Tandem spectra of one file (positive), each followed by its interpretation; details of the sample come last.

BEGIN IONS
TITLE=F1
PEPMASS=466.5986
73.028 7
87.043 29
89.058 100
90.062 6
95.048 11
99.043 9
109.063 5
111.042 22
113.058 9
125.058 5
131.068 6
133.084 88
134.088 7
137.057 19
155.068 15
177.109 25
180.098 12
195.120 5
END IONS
Small ions: 89.058 C4H9O2+, 87.043 C4H7O2+, 73.028 C3H5O2+. Possible markers: 89.058 (polyethylene glycol unit). Eluted at 271 s.

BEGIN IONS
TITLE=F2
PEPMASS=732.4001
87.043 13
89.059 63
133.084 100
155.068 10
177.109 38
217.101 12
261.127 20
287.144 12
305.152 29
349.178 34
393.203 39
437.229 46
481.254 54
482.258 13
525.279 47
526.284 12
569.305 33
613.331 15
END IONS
Small ions: 89.059 C4H9O2+, 87.043 C4H7O2+. Possible markers: 89.059 (polyethylene glycol unit). Eluted at 272 s.

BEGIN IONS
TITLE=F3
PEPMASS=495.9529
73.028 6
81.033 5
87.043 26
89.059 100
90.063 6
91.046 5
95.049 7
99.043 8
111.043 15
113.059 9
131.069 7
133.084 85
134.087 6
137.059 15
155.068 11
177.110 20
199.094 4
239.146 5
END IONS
Small ions: 89.059 C4H9O2+, 87.043 C4H7O2+, 73.028 C3H5O2+. Possible markers: 89.059 (polyethylene glycol unit). Eluted at 275 s.

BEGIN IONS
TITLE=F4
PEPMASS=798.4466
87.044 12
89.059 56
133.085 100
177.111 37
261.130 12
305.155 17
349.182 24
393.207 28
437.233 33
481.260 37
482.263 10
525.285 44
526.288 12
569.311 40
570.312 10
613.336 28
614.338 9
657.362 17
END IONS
Small ions: 89.059 C4H9O2+, 87.044 C4H7O2+. Possible markers: 89.059 (polyethylene glycol unit). Eluted at 279 s.

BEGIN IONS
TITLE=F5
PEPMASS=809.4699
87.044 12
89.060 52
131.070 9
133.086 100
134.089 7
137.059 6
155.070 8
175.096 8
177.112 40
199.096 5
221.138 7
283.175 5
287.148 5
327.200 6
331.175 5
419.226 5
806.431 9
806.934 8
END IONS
Small ions: 89.060 C4H9O2+, 87.044 C4H7O2+. Possible markers: 89.060 (polyethylene glycol unit). Eluted at 280 s.

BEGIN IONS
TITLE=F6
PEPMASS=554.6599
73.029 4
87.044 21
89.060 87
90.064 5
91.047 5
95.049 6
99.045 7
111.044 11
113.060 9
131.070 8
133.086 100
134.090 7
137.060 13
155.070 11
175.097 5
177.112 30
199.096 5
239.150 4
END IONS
Small ions: 89.060 C4H9O2+, 87.044 C4H7O2+. Possible markers: 89.060 (polyethylene glycol unit). Eluted at 281 s.

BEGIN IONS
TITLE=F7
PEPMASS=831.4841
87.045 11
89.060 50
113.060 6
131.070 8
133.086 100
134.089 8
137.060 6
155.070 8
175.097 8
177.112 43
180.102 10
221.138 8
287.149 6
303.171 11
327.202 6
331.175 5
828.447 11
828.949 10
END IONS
Small ions: 89.060 C4H9O2+, 87.045 C4H7O2+. Possible markers: 89.060 (polyethylene glycol unit). Eluted at 281 s.

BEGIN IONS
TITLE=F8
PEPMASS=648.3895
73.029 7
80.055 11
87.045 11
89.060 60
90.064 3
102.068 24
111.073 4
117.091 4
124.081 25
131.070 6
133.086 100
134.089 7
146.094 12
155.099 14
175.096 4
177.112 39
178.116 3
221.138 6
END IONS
Best ion formula, uncertain: C32H58NO12+. This spectrum alone may not be enough to confirm it. Estimated probability 0.55. Eluted at 281 s.
Assigned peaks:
73.029 C3H5O2+
87.045 C4H7O2+
89.060 C4H9O2+
117.091 C6H13O2+
131.070 C6H11O3+
133.086 C6H13O3+
175.096 C8H15O4+
177.112 C8H17O4+
221.138 C10H21O5+

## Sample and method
Sample origin: Homo sapiens
Mass spectrometer: maXis
Preparation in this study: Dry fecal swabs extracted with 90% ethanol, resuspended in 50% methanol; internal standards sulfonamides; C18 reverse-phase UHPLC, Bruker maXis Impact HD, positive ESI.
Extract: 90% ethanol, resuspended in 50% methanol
Material: feces (swab extract)
Method: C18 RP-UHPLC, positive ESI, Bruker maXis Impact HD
Study: feeding study
Keywords: human, fecal, swab wash test
MassIVE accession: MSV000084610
